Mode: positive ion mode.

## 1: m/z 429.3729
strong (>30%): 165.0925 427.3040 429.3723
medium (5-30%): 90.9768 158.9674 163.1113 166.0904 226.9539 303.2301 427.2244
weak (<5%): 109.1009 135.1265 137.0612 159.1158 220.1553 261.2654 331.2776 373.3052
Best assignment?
Composition C29H49O2+; not identified further. A better scan would help confirm this. Retention 545 s.

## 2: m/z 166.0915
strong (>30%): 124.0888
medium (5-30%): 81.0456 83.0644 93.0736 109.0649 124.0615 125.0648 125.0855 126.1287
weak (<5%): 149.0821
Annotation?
No confident match or formula. Retention 547 s.

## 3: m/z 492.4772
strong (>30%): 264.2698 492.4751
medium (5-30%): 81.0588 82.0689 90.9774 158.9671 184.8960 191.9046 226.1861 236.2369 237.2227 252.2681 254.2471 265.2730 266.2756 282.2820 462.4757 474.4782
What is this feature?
Tentative composition C32H62NO2+. Confidence 0.84. Retention 552 s.
Fragment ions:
- 236.2369: C16H30N+
- 237.2227: C16H29O+
- 252.2681: C17H34N+
- 254.2471: C16H32NO+
- 264.2698: C18H34N+
- 282.2820: C18H36NO+
- 492.4751: C32H62NO2+ (precursor)

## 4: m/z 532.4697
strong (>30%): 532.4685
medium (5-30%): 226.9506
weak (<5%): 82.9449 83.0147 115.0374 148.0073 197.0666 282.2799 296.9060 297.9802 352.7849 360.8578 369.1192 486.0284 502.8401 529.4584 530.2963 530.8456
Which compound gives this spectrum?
Composition C32H63NNaO3+; not identified further. Another ion of the same compound would help confirm this. Retention 552 s.

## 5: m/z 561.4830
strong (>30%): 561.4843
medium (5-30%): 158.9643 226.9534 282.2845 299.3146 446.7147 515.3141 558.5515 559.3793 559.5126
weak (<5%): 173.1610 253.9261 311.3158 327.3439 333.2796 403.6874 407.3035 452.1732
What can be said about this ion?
Tentative composition C34H66NaO4+. Another ion of the same compound would help confirm this. Retention 553 s.

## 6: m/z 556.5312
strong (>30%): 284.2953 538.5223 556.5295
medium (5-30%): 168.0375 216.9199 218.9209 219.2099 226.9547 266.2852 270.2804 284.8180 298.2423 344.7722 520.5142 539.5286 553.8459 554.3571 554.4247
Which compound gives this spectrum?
Tentatively the lipid Cer 34:0;O3 (C34H69NO4, [M+H]+). Confidence 0.59. Retention 554 s.
Fragment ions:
- 219.2099: C16H27+
- 266.2852: C18H36N+
- 270.2804: C17H36NO+
- 284.2953: C18H38NO+
- 298.2423: C17H32NO3+
- 520.5142: C34H66NO2+ (loss of 2 H2O)
- 538.5223: C34H68NO3+ (loss of H2O)
- 556.5295: C34H70NO4+ (precursor)

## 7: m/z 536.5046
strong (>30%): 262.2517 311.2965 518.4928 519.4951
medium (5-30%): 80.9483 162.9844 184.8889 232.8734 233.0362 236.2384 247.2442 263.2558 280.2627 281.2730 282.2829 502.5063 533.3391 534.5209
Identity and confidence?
Composition C34H66NO3+; not identified further. Retention 556 s.

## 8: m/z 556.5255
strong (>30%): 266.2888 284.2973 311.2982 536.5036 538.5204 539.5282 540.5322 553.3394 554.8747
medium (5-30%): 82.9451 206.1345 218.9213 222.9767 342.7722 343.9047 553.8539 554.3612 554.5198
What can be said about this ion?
Tentative composition C34H68NO4+. The selected precursor is its M+2 isotope peak. Retention 559 s.

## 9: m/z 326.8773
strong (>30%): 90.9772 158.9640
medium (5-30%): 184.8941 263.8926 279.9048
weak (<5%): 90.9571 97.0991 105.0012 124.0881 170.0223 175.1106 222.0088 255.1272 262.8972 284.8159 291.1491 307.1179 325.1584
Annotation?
Reads as salt cluster ion (C2H4O4Cl2F3Na3K+). A better scan would help confirm this. Confidence 0.93. Retention 560 s.

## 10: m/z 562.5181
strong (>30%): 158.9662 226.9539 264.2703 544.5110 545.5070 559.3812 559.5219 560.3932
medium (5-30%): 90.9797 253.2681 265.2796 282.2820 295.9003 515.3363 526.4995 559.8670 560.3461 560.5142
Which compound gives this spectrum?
Likely the lipid Cer 36:3;O2 (C36H67NO3, [M+H]+). Retention 560 s.

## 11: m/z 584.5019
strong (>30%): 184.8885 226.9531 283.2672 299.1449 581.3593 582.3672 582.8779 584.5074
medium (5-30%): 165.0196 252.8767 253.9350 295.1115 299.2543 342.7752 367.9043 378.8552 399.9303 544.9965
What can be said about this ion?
Composition C36H67NNaO3+; not identified further. Another ion of the same compound would help confirm this. Some main peaks are unassigned, so the spectrum may be mixed. Retention 560 s.

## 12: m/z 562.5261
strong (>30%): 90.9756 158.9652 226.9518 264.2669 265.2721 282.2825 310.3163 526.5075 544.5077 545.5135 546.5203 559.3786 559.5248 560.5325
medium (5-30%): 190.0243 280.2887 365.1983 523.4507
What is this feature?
Tentative composition C36H68NO3+. A better scan would help confirm this. Retention 561 s.

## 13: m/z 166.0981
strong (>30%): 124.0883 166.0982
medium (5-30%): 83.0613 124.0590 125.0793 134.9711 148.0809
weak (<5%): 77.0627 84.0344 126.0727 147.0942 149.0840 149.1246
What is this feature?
Ion C8H12N3O+, likely [M+H]+ of C8H11N3O; structure open. Class: Organonitrogen compounds. A better scan would help confirm this. Confidence 0.93. Retention 562 s.
Fragment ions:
- 83.0613: C4H7N2+ (loss of C4H5NO)
- 124.0883: C6H10N3+ (loss of C2H2O)
- 166.0982: C8H12N3O+ (precursor)
Possible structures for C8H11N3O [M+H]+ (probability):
- N-(2,5-dimethylpyrimidin-4-yl)acetamide, CC(=O)Nc1nc(C)ncc1C (in silico) (0.07)
- N-(2,6-dimethylpyrimidin-4-yl)acetamide, CC(=O)Nc1cc(C)nc(C)n1 (in silico) (0.06)
- N-(4,6-dimethylpyrimidin-2-yl)acetamide, CC(=O)Nc1nc(C)cc(C)n1 (0.05)
- not listed (0.82)

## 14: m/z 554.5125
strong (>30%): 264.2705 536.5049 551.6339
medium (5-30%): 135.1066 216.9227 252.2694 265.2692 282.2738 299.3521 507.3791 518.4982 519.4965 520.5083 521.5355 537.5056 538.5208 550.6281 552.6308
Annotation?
Composition C34H68NO4+; not identified further. Retention 562 s.

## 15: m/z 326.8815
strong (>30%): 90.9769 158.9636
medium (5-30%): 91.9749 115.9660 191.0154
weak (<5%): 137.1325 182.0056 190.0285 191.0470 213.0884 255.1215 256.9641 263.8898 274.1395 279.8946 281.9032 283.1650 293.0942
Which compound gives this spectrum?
Reads as inorganic or metal-containing ion. Confidence 0.80. Retention 563 s.

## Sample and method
Organism or sample type: Homo sapiens
Instrument: impact
Sample: time: day 24; extract: ethanol-water (9:1); method: C18 reverse phase, ESI positive, Maxis Impact HD; clinical group: healthy; material: feces
Data set: Malawi Legume Study
